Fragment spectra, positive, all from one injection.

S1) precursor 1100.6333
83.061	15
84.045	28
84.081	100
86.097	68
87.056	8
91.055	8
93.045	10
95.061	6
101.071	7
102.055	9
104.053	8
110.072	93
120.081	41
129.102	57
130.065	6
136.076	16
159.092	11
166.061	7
By mass alone: 159.092 C10H11N2+, 136.076 C8H10NO+, 130.065 C9H8N+, 120.081 C8H10N+, 110.072 C5H8N3+, 102.055 C4H8NO2+, 101.071 C4H9N2O+, 95.061 C5H7N2+, 93.045 C5H5N2+, 91.055 C7H7+, 87.056 C3H7N2O+, 86.097 C5H12N+, 84.081 C5H10N+, 84.045 C4H6NO+, 83.061 C4H7N2+. Possible markers: 136.076 (tyrosine immonium), 120.081 (phenylalanine immonium), 110.072 (histidine immonium). Elutes at 2.5 min.

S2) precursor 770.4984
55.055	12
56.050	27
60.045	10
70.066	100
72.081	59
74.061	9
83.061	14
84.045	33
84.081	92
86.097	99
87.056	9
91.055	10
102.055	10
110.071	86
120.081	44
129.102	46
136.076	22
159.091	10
By mass alone: 159.091 C10H11N2+, 120.081 C8H10N+, 110.071 C5H8N3+, 102.055 C4H8NO2+, 91.055 C7H7+, 87.056 C3H7N2O+, 86.097 C5H12N+, 84.081 C5H10N+, 84.045 C4H6NO+, 83.061 C4H7N2+, 74.061 C3H8NO+, 72.081 C4H10N+, 70.066 C4H8N+, 60.045 C2H6NO+, 56.050 C3H6N+, 55.055 C4H7+. Possible markers: 120.081 (phenylalanine immonium), 110.071 (histidine immonium), 86.097 (leucine or isoleucine immonium). Elutes at 2.6 min.

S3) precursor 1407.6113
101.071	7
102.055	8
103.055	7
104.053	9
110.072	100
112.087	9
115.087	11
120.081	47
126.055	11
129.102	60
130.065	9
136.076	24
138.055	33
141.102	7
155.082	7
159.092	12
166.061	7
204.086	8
By mass alone: 159.092 C10H11N2+, 155.082 C7H11N2O2+, 130.065 C9H8N+, 120.081 C8H10N+, 115.087 C5H11N2O+, 112.087 C5H10N3+, 110.072 C5H8N3+, 103.055 C8H7+, 102.055 C4H8NO2+, 101.071 C4H9N2O+. Possible markers: 120.081 (phenylalanine immonium), 110.072 (histidine immonium). Elutes at 2.6 min.

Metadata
Species: Golden Syrian hamster
Mass spectrometer: Q Exactive Plus
Preparation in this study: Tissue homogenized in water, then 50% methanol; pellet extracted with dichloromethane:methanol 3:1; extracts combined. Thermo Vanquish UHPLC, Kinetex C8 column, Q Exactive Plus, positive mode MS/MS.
Sample: treatment: antibiotics; health: infected with Leishmania donovani; material: spleen; method: C8 column, positive mode, Q Exactive Plus
Project: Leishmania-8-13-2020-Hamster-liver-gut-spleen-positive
